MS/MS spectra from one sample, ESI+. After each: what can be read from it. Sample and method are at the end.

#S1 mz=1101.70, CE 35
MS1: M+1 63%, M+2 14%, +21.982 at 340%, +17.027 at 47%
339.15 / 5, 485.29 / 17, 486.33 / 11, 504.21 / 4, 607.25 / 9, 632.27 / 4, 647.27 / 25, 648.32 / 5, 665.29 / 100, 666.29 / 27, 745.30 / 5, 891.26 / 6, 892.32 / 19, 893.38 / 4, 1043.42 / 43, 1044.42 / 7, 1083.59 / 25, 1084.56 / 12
[M+H]+ of C60H92N8O11; probably Aureobasidin A, CCC(C)C1NC(=O)C2CCCN2C(=O)C(Cc2ccccc2)N(C)C(=O)C(Cc2ccccc2)NC(=O)C(C(C)C)N(C)C(=O)C(C(C)CC)OC(=O)C(C(C)(C)O)N(C)C(=O)C(CC(C)C)NC(=O)C(C(C)C)N(C)C1=O or a near isomer. A better scan would help confirm this. Estimated probability 0.84. Eluted at 2080 s.
Structure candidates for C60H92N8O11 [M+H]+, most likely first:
- Aureobasidin A, CCC(C)C1NC(=O)C2CCCN2C(=O)C(Cc2ccccc2)N(C)C(=O)C(Cc2ccccc2)NC(=O)C(C(C)C)N(C)C(=O)C(C(C)CC)OC(=O)C(C(C)(C)O)N(C)C(=O)C(CC(C)C)NC(=O)C(C(C)C)N(C)C1=O: 26%
- CCC(C)C1N=C(O)C2CCCN2C(=O)C(C(O)c2ccccc2)N(C)C(=O)C(Cc2ccccc2)N=C(O)C(C(C)C)N(C)C(=O)C(C(C)CC)OC(=O)C(C(C)C)N(C)C(=O)C(CC(C)C)N=C(O)C(C(C)C)N(C)C1=O: 5%
- CCC(C)C1OC(=O)C(C(C)(C)O)N(C)C(=O)C(CC(C)C)NC(=O)C(C(C)C)N(C)C(=O)C(CC(C)C)NC(=O)C2CCCN2C(=O)C(Cc2ccccc2)N(C)C(=O)C(Cc2ccccc2)NC(=O)C(C(C)C)N(C)C1=O: 5%
- none of these: 64%

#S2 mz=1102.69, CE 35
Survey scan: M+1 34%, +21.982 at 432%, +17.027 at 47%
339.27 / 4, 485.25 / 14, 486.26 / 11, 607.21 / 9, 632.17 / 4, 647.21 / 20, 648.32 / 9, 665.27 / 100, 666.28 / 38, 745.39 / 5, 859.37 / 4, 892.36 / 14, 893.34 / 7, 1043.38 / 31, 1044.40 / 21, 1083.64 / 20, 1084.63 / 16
Tentatively Aureobasidin A, CCC(C)C1NC(=O)C2CCCN2C(=O)C(Cc2ccccc2)N(C)C(=O)C(Cc2ccccc2)NC(=O)C(C(C)C)N(C)C(=O)C(C(C)CC)OC(=O)C(C(C)(C)O)N(C)C(=O)C(CC(C)C)NC(=O)C(C(C)C)N(C)C1=O or a related isomer (C60H92N8O11, [M+H]+). What was isolated is the M+1 isotope of that ion. Estimated probability 0.52. Eluted at 1619 s.

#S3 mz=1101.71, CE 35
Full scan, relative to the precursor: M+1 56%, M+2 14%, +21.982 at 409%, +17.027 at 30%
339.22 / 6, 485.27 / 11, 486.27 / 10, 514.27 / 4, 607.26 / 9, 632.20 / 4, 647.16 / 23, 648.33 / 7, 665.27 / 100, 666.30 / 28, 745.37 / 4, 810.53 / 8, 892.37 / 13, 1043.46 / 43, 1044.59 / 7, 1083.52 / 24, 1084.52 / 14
[M+H]+ of C60H92N8O11; probably Aureobasidin A, CCC(C)C1NC(=O)C2CCCN2C(=O)C(Cc2ccccc2)N(C)C(=O)C(Cc2ccccc2)NC(=O)C(C(C)C)N(C)C(=O)C(C(C)CC)OC(=O)C(C(C)(C)O)N(C)C(=O)C(CC(C)C)NC(=O)C(C(C)C)N(C)C1=O or a near isomer. A better scan would help confirm this. Estimated probability 0.84. Eluted at 2171 s.
Structure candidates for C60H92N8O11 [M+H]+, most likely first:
- Aureobasidin A, CCC(C)C1NC(=O)C2CCCN2C(=O)C(Cc2ccccc2)N(C)C(=O)C(Cc2ccccc2)NC(=O)C(C(C)C)N(C)C(=O)C(C(C)CC)OC(=O)C(C(C)(C)O)N(C)C(=O)C(CC(C)C)NC(=O)C(C(C)C)N(C)C1=O: 26%
- CCC(C)C1OC(=O)C(C(C)(C)O)N(C)C(=O)C(CC(C)C)NC(=O)C(C(C)C)N(C)C(=O)C(CC(C)C)NC(=O)C2CCCN2C(=O)C(Cc2ccccc2)N(C)C(=O)C(Cc2ccccc2)NC(=O)C(C(C)C)N(C)C1=O: 5%
- CCC(C)C1NC(=O)C2CCCN2C(=O)C(Cc2ccccc2)N(C)C(=O)C(Cc2ccccc2)NC(=O)C(C(C)C)N(C)C(=O)C(C(C)CC)OC(=O)C(C(C)CO)N(C)C(=O)C(CC(C)C)NC(=O)C(C(C)C)N(C)C1=O: 3%
- none of these: 66%

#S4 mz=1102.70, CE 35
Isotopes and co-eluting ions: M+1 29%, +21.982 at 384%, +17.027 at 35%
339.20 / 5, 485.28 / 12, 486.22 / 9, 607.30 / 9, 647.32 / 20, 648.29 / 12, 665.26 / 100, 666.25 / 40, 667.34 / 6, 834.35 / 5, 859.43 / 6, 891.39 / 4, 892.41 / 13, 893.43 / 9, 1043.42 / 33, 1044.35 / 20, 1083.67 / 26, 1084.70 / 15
Tentatively Aureobasidin A, CCC(C)C1NC(=O)C2CCCN2C(=O)C(Cc2ccccc2)N(C)C(=O)C(Cc2ccccc2)NC(=O)C(C(C)C)N(C)C(=O)C(C(C)CC)OC(=O)C(C(C)(C)O)N(C)C(=O)C(CC(C)C)NC(=O)C(C(C)C)N(C)C1=O or a related isomer (C60H92N8O11, [M+H]+). What was isolated is the M+1 isotope of that ion. Estimated probability 0.52. Eluted at 1694 s.

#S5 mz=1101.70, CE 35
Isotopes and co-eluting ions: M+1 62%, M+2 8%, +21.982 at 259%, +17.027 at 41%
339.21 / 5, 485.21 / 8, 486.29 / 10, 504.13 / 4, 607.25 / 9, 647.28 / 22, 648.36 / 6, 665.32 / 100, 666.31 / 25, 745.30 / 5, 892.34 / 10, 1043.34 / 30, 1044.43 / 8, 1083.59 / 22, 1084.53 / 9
Tentatively Aureobasidin A, CCC(C)C1NC(=O)C2CCCN2C(=O)C(Cc2ccccc2)N(C)C(=O)C(Cc2ccccc2)NC(=O)C(C(C)C)N(C)C(=O)C(C(C)CC)OC(=O)C(C(C)(C)O)N(C)C(=O)C(CC(C)C)NC(=O)C(C(C)C)N(C)C1=O or a related isomer (C60H92N8O11, [M+H]+). A better scan would help confirm this. Estimated probability 0.52. Eluted at 890 s.
Structure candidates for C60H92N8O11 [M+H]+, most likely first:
- Aureobasidin A, CCC(C)C1NC(=O)C2CCCN2C(=O)C(Cc2ccccc2)N(C)C(=O)C(Cc2ccccc2)NC(=O)C(C(C)C)N(C)C(=O)C(C(C)CC)OC(=O)C(C(C)(C)O)N(C)C(=O)C(CC(C)C)NC(=O)C(C(C)C)N(C)C1=O: 52%
- CCC(C)C1OC(=O)C(C(C)(C)O)N(C)C(=O)C(CC(C)C)NC(=O)C(C(C)C)N(C)C(=O)C(CC(C)C)NC(=O)C2CCCN2C(=O)C(Cc2ccccc2)N(C)C(=O)C(Cc2ccccc2)NC(=O)C(C(C)C)N(C)C1=O: 4%
- none of these: 44%

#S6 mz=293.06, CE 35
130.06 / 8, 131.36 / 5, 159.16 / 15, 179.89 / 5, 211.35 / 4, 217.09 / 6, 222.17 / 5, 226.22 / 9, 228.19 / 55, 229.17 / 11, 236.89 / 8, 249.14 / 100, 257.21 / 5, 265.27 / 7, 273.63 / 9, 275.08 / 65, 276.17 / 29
Ion formula probably C12H14NaO7+. This spectrum alone may not be enough to confirm it. Eluted at 355 s.

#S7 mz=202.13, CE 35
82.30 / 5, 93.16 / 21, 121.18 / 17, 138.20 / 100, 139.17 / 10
Ion formula probably C10H20NOS+. This spectrum alone may not be enough to confirm it. Eluted at 2137 s.

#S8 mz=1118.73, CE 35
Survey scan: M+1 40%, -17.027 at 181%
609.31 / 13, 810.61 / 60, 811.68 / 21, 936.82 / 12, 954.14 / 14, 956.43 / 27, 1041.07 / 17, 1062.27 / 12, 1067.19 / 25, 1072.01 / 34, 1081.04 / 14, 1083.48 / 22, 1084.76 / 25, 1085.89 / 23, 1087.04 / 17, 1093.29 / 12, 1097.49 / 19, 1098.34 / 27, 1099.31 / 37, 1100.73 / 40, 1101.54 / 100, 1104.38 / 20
Ion formula probably C60H96N9O11+. Another ion of the same compound would help confirm this. Eluted at 2076 s.

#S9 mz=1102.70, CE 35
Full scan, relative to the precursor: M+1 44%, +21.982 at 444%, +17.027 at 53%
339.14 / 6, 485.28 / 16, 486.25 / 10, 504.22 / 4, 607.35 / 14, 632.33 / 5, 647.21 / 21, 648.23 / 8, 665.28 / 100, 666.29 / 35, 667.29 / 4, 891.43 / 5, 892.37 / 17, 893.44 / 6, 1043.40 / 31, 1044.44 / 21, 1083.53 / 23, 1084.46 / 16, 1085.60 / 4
Tentatively Aureobasidin A, CCC(C)C1NC(=O)C2CCCN2C(=O)C(Cc2ccccc2)N(C)C(=O)C(Cc2ccccc2)NC(=O)C(C(C)C)N(C)C(=O)C(C(C)CC)OC(=O)C(C(C)(C)O)N(C)C(=O)C(CC(C)C)NC(=O)C(C(C)C)N(C)C1=O or a related isomer (C60H92N8O11, [M+H]+). What was isolated is the M+1 isotope of that ion. Estimated probability 0.52. Eluted at 1722 s.

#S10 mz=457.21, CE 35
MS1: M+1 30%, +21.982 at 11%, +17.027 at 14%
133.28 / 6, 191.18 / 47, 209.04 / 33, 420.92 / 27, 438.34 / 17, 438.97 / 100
Ion formula probably C22H33O10+. This spectrum alone may not be enough to confirm it. Eluted at 2090 s.

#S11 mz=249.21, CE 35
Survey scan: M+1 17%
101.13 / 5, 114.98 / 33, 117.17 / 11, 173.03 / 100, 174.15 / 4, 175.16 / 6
Ion formula probably C13H29O4+. This spectrum alone may not be enough to confirm it. Eluted at 349 s.

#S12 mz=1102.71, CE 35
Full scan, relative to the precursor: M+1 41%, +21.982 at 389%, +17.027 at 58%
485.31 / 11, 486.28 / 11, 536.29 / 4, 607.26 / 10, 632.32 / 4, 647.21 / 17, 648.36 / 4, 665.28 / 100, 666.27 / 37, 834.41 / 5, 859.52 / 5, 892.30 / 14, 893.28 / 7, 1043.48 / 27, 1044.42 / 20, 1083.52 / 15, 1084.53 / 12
[M+H]+ of C60H92N8O11; probably Aureobasidin A, CCC(C)C1NC(=O)C2CCCN2C(=O)C(Cc2ccccc2)N(C)C(=O)C(Cc2ccccc2)NC(=O)C(C(C)C)N(C)C(=O)C(C(C)CC)OC(=O)C(C(C)(C)O)N(C)C(=O)C(CC(C)C)NC(=O)C(C(C)C)N(C)C1=O or a near isomer. What was isolated is the M+1 isotope of that ion. Estimated probability 0.84. Eluted at 1562 s.

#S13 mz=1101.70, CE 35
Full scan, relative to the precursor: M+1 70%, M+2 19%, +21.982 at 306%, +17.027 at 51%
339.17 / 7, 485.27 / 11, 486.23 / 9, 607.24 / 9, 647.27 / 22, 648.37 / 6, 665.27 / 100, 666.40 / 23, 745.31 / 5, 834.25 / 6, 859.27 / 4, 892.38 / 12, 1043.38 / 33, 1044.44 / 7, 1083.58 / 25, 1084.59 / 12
Tentatively Aureobasidin A, CCC(C)C1NC(=O)C2CCCN2C(=O)C(Cc2ccccc2)N(C)C(=O)C(Cc2ccccc2)NC(=O)C(C(C)C)N(C)C(=O)C(C(C)CC)OC(=O)C(C(C)(C)O)N(C)C(=O)C(CC(C)C)NC(=O)C(C(C)C)N(C)C1=O or a related isomer (C60H92N8O11, [M+H]+). A better scan would help confirm this. Estimated probability 0.52. Eluted at 1442 s.
Structure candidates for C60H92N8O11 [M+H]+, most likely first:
- Aureobasidin A, CCC(C)C1NC(=O)C2CCCN2C(=O)C(Cc2ccccc2)N(C)C(=O)C(Cc2ccccc2)NC(=O)C(C(C)C)N(C)C(=O)C(C(C)CC)OC(=O)C(C(C)(C)O)N(C)C(=O)C(CC(C)C)NC(=O)C(C(C)C)N(C)C1=O: 52%
- none of these: 48%

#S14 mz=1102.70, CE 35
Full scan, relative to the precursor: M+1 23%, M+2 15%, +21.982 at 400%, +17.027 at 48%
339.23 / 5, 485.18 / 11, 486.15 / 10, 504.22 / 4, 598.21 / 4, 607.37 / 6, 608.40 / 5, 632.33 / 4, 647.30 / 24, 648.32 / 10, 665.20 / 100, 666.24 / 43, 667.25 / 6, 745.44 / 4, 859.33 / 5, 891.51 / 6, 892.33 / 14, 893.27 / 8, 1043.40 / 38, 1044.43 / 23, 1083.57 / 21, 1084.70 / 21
Tentatively Aureobasidin A, CCC(C)C1NC(=O)C2CCCN2C(=O)C(Cc2ccccc2)N(C)C(=O)C(Cc2ccccc2)NC(=O)C(C(C)C)N(C)C(=O)C(C(C)CC)OC(=O)C(C(C)(C)O)N(C)C(=O)C(CC(C)C)NC(=O)C(C(C)C)N(C)C1=O or a related isomer (C60H92N8O11, [M+H]+). What was isolated is the M+1 isotope of that ion. Estimated probability 0.52. Eluted at 1467 s.

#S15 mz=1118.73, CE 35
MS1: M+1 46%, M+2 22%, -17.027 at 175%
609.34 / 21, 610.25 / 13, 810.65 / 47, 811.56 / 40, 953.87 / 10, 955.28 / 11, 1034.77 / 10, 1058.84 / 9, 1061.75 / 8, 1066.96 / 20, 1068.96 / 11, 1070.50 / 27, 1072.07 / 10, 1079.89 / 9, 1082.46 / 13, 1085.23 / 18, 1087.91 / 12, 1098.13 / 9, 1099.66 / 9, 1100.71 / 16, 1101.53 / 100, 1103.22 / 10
Ion formula probably C60H96N9O11+. Another ion of the same compound would help confirm this. Eluted at 1690 s.

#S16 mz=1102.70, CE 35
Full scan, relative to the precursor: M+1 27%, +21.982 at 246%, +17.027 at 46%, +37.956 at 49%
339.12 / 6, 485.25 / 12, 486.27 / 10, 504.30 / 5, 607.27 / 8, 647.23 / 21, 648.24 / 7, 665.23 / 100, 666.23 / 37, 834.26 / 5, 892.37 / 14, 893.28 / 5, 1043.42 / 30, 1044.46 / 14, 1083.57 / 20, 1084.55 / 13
Tentatively Aureobasidin A, CCC(C)C1NC(=O)C2CCCN2C(=O)C(Cc2ccccc2)N(C)C(=O)C(Cc2ccccc2)NC(=O)C(C(C)C)N(C)C(=O)C(C(C)CC)OC(=O)C(C(C)(C)O)N(C)C(=O)C(CC(C)C)NC(=O)C(C(C)C)N(C)C1=O or a related isomer (C60H92N8O11, [M+H]+). What was isolated is the M+1 isotope of that ion. Estimated probability 0.52. Eluted at 711 s.

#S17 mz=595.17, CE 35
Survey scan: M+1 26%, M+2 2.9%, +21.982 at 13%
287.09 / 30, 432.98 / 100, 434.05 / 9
Ion formula probably C27H31O15+. This spectrum alone may not be enough to confirm it. Eluted at 1629 s.

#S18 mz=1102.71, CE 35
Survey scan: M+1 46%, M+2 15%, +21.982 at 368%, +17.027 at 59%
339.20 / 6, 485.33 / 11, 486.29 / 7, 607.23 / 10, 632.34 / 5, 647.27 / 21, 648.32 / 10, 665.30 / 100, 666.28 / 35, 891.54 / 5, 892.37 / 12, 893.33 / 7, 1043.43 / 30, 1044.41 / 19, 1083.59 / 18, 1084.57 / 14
Tentatively Aureobasidin A, CCC(C)C1NC(=O)C2CCCN2C(=O)C(Cc2ccccc2)N(C)C(=O)C(Cc2ccccc2)NC(=O)C(C(C)C)N(C)C(=O)C(C(C)CC)OC(=O)C(C(C)(C)O)N(C)C(=O)C(CC(C)C)NC(=O)C(C(C)C)N(C)C1=O or a related isomer (C60H92N8O11, [M+H]+). What was isolated is the M+1 isotope of that ion. Estimated probability 0.58. Eluted at 1255 s.

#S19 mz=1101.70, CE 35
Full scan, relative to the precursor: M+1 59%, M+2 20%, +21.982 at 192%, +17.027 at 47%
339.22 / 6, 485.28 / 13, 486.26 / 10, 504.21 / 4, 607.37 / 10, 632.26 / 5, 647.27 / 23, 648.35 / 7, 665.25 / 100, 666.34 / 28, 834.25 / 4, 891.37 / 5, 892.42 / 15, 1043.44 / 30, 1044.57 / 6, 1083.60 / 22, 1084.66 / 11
Tentatively Aureobasidin A, CCC(C)C1NC(=O)C2CCCN2C(=O)C(Cc2ccccc2)N(C)C(=O)C(Cc2ccccc2)NC(=O)C(C(C)C)N(C)C(=O)C(C(C)CC)OC(=O)C(C(C)(C)O)N(C)C(=O)C(CC(C)C)NC(=O)C(C(C)C)N(C)C1=O or a related isomer (C60H92N8O11, [M+H]+). A better scan would help confirm this. Estimated probability 0.52. Eluted at 760 s.
Structure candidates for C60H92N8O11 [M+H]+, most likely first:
- Aureobasidin A, CCC(C)C1NC(=O)C2CCCN2C(=O)C(Cc2ccccc2)N(C)C(=O)C(Cc2ccccc2)NC(=O)C(C(C)C)N(C)C(=O)C(C(C)CC)OC(=O)C(C(C)(C)O)N(C)C(=O)C(CC(C)C)NC(=O)C(C(C)C)N(C)C1=O: 52%
- none of these: 48%

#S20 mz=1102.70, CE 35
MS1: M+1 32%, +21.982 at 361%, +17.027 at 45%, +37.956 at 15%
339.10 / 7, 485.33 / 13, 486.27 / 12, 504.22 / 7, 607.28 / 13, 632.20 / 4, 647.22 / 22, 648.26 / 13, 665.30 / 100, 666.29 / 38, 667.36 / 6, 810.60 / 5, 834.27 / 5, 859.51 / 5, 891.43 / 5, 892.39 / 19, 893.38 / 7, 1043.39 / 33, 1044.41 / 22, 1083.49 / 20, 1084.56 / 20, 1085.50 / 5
Tentatively Aureobasidin A, CCC(C)C1NC(=O)C2CCCN2C(=O)C(Cc2ccccc2)N(C)C(=O)C(Cc2ccccc2)NC(=O)C(C(C)C)N(C)C(=O)C(C(C)CC)OC(=O)C(C(C)(C)O)N(C)C(=O)C(CC(C)C)NC(=O)C(C(C)C)N(C)C1=O or a related isomer (C60H92N8O11, [M+H]+). What was isolated is the M+1 isotope of that ion. Estimated probability 0.52. Eluted at 1786 s.

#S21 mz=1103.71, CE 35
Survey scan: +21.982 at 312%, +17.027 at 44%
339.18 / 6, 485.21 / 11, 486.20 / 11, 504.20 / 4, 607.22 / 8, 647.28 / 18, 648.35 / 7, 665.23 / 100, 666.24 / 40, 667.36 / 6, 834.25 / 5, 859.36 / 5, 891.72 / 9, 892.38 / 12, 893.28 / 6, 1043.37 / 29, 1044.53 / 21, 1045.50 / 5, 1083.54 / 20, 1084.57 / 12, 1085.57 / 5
Tentatively Aureobasidin A, CCC(C)C1NC(=O)C2CCCN2C(=O)C(Cc2ccccc2)N(C)C(=O)C(Cc2ccccc2)NC(=O)C(C(C)C)N(C)C(=O)C(C(C)CC)OC(=O)C(C(C)(C)O)N(C)C(=O)C(CC(C)C)NC(=O)C(C(C)C)N(C)C1=O or a related isomer (C60H92N8O11, [M+H]+). Likely class: Peptidomimetics. What was isolated is the M+2 isotope of that ion. Estimated probability 0.52. Eluted at 1755 s.

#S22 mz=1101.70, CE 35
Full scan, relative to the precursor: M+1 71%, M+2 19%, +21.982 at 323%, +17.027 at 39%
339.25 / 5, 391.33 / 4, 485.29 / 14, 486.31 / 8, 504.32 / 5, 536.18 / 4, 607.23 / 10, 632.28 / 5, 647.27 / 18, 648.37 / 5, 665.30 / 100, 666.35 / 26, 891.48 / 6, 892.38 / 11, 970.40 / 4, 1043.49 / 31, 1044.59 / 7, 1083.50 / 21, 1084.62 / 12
Tentatively Aureobasidin A, CCC(C)C1NC(=O)C2CCCN2C(=O)C(Cc2ccccc2)N(C)C(=O)C(Cc2ccccc2)NC(=O)C(C(C)C)N(C)C(=O)C(C(C)CC)OC(=O)C(C(C)(C)O)N(C)C(=O)C(CC(C)C)NC(=O)C(C(C)C)N(C)C1=O or a related isomer (C60H92N8O11, [M+H]+). A better scan would help confirm this. Estimated probability 0.52. Eluted at 1988 s.
Structure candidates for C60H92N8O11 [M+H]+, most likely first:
- Aureobasidin A, CCC(C)C1NC(=O)C2CCCN2C(=O)C(Cc2ccccc2)N(C)C(=O)C(Cc2ccccc2)NC(=O)C(C(C)C)N(C)C(=O)C(C(C)CC)OC(=O)C(C(C)(C)O)N(C)C(=O)C(CC(C)C)NC(=O)C(C(C)C)N(C)C1=O: 52%
- CCC(C)C1OC(=O)C(C(C)(C)O)N(C)C(=O)C(CC(C)C)NC(=O)C(C(C)C)N(C)C(=O)C(CC(C)C)NC(=O)C2CCCN2C(=O)C(Cc2ccccc2)N(C)C(=O)C(Cc2ccccc2)NC(=O)C(C(C)C)N(C)C1=O: 3%
- none of these: 45%

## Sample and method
Listed for the study as a whole: Arabidopsis thaliana, blank sample
Instrument: LTQ-FT (Thermo Fisher Scientific)
This injection: tissue: leaf; genotype: wild-type; ecotype: Col-0; organism: Arabidopsis thaliana
Project: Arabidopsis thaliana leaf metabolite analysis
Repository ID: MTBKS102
